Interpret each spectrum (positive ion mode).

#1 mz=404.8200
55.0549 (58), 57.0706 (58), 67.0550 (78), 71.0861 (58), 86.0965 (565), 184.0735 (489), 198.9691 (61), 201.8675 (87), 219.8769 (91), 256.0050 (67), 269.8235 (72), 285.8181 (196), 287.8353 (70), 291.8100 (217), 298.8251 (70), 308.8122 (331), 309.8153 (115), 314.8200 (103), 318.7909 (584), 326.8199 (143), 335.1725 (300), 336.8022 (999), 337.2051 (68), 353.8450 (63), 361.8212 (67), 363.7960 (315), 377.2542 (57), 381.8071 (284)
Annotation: Likely inorganic or metal-containing ion. Retention 7.9 min.

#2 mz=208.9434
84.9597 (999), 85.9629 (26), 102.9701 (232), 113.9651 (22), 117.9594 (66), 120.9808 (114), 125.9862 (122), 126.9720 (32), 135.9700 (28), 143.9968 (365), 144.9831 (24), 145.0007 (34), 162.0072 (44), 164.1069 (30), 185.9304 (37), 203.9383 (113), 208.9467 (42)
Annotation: Likely inorganic or metal-containing ion. Retention 7.9 min.

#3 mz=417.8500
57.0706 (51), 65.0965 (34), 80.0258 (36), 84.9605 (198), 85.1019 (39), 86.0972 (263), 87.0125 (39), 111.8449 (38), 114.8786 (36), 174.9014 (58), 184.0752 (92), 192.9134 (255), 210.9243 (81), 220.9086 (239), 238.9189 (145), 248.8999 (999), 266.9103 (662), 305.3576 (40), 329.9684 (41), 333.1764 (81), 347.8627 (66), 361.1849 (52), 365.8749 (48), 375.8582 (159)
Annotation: Likely inorganic or metal-containing ion. Retention 7.9 min.

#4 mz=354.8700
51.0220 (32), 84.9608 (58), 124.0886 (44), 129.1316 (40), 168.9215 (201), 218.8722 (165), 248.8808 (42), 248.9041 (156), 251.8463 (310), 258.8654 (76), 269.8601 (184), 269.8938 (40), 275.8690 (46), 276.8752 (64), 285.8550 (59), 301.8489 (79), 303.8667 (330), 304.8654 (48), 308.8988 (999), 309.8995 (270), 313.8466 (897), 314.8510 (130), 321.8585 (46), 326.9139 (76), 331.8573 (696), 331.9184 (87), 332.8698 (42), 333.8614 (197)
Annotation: Likely inorganic or metal-containing ion. Retention 7.9 min.

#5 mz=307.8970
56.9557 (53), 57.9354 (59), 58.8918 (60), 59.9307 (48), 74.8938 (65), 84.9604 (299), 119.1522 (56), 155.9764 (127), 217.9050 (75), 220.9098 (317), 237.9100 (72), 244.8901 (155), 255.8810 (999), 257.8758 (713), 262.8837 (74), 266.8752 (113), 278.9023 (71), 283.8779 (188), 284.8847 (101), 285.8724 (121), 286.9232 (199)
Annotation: Likely inorganic or metal-containing ion. Retention 7.9 min.

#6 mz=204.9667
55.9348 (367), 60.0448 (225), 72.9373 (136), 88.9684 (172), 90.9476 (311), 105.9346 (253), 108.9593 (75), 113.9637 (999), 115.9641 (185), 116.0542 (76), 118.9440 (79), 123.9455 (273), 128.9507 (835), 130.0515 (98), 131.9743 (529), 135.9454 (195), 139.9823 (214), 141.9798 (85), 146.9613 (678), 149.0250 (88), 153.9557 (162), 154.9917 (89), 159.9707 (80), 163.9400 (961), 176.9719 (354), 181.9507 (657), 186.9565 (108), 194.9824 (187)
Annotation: Likely inorganic or metal-containing ion. Retention 7.9 min.

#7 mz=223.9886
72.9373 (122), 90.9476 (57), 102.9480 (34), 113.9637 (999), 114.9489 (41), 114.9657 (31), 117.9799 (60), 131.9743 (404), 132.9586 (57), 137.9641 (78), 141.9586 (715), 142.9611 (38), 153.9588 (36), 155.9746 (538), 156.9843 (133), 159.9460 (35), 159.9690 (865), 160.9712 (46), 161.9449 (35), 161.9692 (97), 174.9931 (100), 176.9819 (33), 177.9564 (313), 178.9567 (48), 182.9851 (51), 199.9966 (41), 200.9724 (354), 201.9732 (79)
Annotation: Likely inorganic or metal-containing ion. Retention 7.9 min.

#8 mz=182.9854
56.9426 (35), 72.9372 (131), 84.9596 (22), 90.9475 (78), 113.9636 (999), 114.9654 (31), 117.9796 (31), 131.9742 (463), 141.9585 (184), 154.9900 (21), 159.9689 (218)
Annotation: Likely inorganic or metal-containing ion. Retention 7.9 min.

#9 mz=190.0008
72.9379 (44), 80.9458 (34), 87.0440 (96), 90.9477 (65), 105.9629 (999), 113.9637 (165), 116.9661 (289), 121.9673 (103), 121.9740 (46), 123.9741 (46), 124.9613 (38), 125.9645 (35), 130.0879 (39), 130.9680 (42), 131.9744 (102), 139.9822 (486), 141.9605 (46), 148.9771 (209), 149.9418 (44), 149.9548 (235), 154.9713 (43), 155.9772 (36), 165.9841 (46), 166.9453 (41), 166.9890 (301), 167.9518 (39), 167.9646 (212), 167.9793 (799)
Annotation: Likely inorganic or metal-containing ion. Retention 7.9 min.

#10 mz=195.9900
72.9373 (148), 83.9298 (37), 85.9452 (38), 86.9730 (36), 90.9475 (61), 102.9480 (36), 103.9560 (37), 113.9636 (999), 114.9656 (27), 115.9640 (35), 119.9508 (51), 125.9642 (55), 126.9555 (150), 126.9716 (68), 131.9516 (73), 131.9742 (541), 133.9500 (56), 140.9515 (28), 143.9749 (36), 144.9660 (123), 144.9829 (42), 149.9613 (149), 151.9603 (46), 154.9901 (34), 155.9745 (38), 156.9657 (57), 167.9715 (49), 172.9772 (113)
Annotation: Likely inorganic or metal-containing ion. Retention 7.9 min.

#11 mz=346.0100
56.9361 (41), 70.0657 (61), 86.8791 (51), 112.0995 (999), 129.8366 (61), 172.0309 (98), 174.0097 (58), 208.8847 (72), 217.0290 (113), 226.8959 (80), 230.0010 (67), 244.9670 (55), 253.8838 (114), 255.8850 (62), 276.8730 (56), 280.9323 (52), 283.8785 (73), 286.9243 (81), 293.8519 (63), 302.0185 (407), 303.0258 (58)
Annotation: Likely inorganic or metal-containing ion. This scan alone may not settle the call. Retention 8.0 min.

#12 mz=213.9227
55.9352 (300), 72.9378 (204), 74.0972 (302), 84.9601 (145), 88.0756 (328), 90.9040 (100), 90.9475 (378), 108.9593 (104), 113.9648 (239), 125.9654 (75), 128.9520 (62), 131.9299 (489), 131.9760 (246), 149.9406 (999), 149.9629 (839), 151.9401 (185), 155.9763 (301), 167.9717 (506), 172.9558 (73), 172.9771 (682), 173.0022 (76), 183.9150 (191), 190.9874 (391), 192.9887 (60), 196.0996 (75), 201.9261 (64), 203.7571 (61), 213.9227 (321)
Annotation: Likely inorganic or metal-containing ion. Retention 8.0 min.

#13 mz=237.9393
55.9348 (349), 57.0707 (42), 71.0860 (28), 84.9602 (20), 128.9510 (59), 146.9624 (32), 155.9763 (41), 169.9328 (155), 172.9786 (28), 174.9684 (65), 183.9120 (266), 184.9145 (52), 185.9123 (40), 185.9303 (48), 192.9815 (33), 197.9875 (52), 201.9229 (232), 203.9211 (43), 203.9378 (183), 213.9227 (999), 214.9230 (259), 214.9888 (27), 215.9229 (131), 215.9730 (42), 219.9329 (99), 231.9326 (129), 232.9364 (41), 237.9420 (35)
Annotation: Likely inorganic or metal-containing ion. Retention 8.0 min.

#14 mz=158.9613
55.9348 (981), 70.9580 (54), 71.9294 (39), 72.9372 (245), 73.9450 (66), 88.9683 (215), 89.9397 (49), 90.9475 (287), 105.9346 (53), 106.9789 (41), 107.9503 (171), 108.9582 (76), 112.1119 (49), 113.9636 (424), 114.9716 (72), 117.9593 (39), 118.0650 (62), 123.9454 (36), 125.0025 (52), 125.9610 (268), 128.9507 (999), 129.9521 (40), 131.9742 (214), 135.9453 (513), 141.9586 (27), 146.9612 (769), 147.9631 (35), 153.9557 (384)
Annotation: Likely inorganic or metal-containing ion. Retention 8.0 min.

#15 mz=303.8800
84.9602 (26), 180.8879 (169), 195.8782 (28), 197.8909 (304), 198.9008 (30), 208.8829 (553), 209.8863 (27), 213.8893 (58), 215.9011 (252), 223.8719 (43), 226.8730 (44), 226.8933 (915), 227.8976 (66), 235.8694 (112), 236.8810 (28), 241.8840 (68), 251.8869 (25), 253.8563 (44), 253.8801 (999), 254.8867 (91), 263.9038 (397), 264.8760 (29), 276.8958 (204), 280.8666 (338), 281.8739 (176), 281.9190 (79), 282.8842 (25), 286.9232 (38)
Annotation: Likely inorganic or metal-containing ion. Retention 8.0 min.

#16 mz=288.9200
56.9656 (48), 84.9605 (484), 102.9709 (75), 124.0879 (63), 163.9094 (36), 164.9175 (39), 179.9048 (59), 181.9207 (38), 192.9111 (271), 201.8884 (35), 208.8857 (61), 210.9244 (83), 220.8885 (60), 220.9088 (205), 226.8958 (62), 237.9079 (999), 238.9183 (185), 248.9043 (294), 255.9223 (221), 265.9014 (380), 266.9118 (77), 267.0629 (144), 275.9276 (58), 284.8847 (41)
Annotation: Likely inorganic or metal-containing ion. Retention 8.0 min.

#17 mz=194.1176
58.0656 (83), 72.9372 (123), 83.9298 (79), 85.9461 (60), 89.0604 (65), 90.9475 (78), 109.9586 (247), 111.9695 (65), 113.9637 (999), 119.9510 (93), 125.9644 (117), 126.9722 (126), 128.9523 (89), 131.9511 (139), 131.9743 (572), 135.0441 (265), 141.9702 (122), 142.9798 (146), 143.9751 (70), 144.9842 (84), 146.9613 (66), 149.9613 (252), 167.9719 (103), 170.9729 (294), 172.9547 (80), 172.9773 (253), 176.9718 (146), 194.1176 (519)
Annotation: Ion formula probably C11H16NO2+. Some main peaks are unassigned, so the spectrum may be mixed. Retention 8.0 min.

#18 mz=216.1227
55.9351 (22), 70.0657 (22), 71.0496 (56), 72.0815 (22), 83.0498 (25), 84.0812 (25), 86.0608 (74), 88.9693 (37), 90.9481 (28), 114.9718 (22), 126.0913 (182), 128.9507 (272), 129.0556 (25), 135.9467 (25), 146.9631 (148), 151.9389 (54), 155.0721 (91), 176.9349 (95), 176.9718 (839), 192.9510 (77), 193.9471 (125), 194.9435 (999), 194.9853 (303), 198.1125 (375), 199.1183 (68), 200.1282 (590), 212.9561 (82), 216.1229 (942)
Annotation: Ion formula probably C10H18NO4+. The call may need more than this one scan. Some main peaks are unassigned, so the spectrum may be mixed. Retention 8.1 min.

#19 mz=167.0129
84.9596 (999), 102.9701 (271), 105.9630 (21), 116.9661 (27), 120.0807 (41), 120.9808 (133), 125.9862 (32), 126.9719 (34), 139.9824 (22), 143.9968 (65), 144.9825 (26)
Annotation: Likely inorganic or metal-containing ion. Retention 8.1 min.

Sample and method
Species: Homo sapiens
MS platform: Q Exactive
Preparation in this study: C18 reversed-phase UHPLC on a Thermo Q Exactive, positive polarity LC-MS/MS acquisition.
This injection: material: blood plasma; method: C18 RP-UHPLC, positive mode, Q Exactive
Dataset: ONR HumanStudy
Tags: Sleep
